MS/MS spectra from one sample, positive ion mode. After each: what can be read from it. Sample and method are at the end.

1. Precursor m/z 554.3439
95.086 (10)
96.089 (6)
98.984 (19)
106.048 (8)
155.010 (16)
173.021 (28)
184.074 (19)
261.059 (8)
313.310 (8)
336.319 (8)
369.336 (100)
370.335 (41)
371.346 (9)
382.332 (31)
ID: Probably LPS 20:0, C26H52NO9P, as [M+H]+. Estimated probability 0.73. It comes off at 4.8 min.
Annotated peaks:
382.332 C23H44NO3+ (loss of C3H9O6P)
369.336 C23H45O3+ (loss of C3H8NO6P)
313.310 C20H41O2+
173.021 C3H10O6P+
155.010 C3H8O5P+
98.984 H4O4P+
95.086 C7H11+

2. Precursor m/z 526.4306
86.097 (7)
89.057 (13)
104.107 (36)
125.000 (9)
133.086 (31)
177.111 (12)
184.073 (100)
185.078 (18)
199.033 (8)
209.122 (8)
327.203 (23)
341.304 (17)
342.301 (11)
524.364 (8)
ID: Low-mass fragments fit 133.086 C6H13O3+, 104.107 C5H14NO+. Commonly read as 133.086 (polyethylene glycol unit), 104.107 (choline), though other structures fit. No confident formula. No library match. It comes off at 4.9 min.

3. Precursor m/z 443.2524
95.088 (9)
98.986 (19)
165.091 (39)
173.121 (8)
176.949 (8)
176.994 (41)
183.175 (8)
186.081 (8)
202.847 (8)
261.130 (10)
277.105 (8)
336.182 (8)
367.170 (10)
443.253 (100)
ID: Best ion formula, uncertain: C21H41NaO6P+. A better scan would help confirm this. It comes off at 5.0 min.

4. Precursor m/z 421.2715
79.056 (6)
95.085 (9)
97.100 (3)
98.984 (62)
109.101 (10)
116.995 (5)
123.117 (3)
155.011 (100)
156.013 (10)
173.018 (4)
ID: C21H42O6P+; most likely C21H41O6P as [M+H]+. No structure assigned. Estimated probability 0.72. It comes off at 5.0 min.
Annotated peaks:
155.011 C3H8O5P+
109.101 C8H13+
98.984 H4O4P+
95.085 C7H11+

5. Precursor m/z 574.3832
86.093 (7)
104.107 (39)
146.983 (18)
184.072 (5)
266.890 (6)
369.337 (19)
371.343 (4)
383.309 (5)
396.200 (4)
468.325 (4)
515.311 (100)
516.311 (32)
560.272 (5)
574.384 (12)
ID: C28H58NNaO7P+; most likely C28H58NO7P as [M+Na]+. No structure assigned. Likely class: Glycerophospholipids. Estimated probability 0.92. It comes off at 5.2 min.
Annotated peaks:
574.384 precursor
515.311 C25H49NaO7P+ (loss of C3H9N)
468.325 C26H47NO4P+ (loss of C2H11NaO3)
369.337 C23H45O3+
104.107 C5H14NO+

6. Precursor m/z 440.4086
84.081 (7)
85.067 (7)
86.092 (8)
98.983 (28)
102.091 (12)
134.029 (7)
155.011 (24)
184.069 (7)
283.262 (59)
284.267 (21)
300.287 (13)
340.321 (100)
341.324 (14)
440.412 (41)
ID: Best ion formula, uncertain: C27H54NO3+. Estimated probability 0.66. It comes off at 5.2 min.
Annotated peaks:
440.412 precursor
340.321 C21H42NO2+ (loss of C6H12O)
283.262 C18H35O2+ (loss of C9H19NO)
102.091 C5H12NO+
84.081 C5H10N+

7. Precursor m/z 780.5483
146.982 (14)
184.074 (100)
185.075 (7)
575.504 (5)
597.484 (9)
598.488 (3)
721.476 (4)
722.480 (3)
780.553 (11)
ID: Best ion formula, uncertain: C42H80NNaO8P+. Likely class: Glycerophospholipids. Estimated probability 0.62. It comes off at 5.2 min.
Annotated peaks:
780.553 precursor
721.476 C39H71NaO8P+ (loss of C3H9N)
146.982 C2H5NaO4P+

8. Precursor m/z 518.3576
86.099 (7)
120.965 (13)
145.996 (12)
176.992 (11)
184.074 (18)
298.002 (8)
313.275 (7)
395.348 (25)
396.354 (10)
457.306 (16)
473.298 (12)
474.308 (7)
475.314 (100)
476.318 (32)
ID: Tentatively the lipid LPE O-20:0 (C25H54NO6P, [M+Na]+). Estimated probability 0.55. It comes off at 5.3 min.
Annotated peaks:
475.314 C23H49NaO6P+ (loss of C2H5N)
473.298 C23H47NaO6P+ (loss of C2H7N)
457.306 C23H47NaO5P+ (loss of C2H7NO)
395.348 C23H48NaO3+ (loss of C2H6NO3P)
313.275 C19H37O3+
184.074 C5H15NO4P+
176.992 C3H7NaO5P+

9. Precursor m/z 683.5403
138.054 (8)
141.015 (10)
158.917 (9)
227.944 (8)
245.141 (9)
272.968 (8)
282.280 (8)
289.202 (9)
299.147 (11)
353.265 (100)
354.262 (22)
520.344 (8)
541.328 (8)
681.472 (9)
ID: Ion formula C38H76NaO8+; adduct and structure open. A better scan would help confirm this. Estimated probability 0.92. It comes off at 5.4 min.
Annotated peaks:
353.265 C19H38NaO4+
289.202 C15H29O5+
141.015 C4H6NaO4+

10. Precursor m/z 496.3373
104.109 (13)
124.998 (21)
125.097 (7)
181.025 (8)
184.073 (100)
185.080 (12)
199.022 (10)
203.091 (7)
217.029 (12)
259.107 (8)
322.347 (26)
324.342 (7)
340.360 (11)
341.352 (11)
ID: Best ion formula, uncertain: C24H51NO7P+. Likely class: Glycerophospholipids. Estimated probability 0.83. It comes off at 5.4 min.
Annotated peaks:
322.347 C22H44N+ (loss of C2H7O7P)
185.080 C9H13O4+
184.073 C5H15NO4P+
181.025 C5H10O5P+

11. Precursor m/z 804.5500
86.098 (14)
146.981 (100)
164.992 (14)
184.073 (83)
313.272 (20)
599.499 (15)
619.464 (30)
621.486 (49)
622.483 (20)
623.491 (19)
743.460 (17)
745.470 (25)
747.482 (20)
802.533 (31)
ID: Best ion formula, uncertain: C44H80NNaO8P+. Estimated probability 0.80. It comes off at 5.5 min.
Annotated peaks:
747.482 C40H71NNaO8P+•
313.272 C19H37O3+
164.992 C2H7NaO5P+
146.981 C2H5NaO4P+

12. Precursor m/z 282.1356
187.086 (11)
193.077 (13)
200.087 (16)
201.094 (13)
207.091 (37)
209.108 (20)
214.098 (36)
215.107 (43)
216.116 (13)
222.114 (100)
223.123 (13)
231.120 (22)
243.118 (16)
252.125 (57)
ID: Losses from the precursor: CH2O to 252.125, C2H4O2 to 222.114. No confident formula. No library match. It comes off at 5.5 min.

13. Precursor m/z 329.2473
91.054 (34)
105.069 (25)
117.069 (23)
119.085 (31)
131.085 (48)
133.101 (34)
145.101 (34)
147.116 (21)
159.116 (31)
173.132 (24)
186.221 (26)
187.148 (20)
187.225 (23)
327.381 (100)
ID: Ion formula C22H33O2+; adduct and structure open. Estimated probability 1.00. It comes off at 5.5 min.
Annotated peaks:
187.148 C14H19+ (loss of C8H14O2)
173.132 C13H17+ (loss of C9H16O2)
159.116 C12H15+ (loss of C10H18O2)
147.116 C11H15+ (loss of C11H18O2)
145.101 C11H13+ (loss of C11H20O2)
133.101 C10H13+ (loss of C12H20O2)
131.085 C10H11+ (loss of C12H22O2)
119.085 C9H11+
117.069 C9H9+
105.069 C8H9+
91.054 C7H7+

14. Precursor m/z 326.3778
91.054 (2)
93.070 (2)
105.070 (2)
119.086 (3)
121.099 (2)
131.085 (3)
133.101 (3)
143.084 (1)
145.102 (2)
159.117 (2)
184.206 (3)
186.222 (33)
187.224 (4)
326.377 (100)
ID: [M]+ of C22H48N; a weak lead is Didecyl-dimethylammonium, CCCCCCCCCC[N+](C)(C)CCCCCCCCCC or something close to it. Likely class: Organonitrogen compounds. Estimated probability 0.58. It comes off at 5.5 min.
Annotated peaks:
326.377 precursor
186.222 C12H28N+ (loss of C10H20)
184.206 C12H26N+ (loss of C10H22)
Chance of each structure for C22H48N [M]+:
Didecyl-dimethylammonium, CCCCCCCCCC[N+](C)(C)CCCCCCCCCC (58%)
not listed (42%)

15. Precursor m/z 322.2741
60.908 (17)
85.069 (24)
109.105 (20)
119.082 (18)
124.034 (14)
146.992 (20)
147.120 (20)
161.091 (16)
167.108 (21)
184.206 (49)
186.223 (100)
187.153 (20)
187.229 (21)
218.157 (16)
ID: Best ion formula, uncertain: C20H36NO2+. Much of the strong signal is not assigned to this ion. It comes off at 5.6 min.

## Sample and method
Source: Mus musculus
Instrument: impact
Run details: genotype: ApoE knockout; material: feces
Dataset: ApoE-Knockout Mice Hypoxia Antibiotics
MassIVE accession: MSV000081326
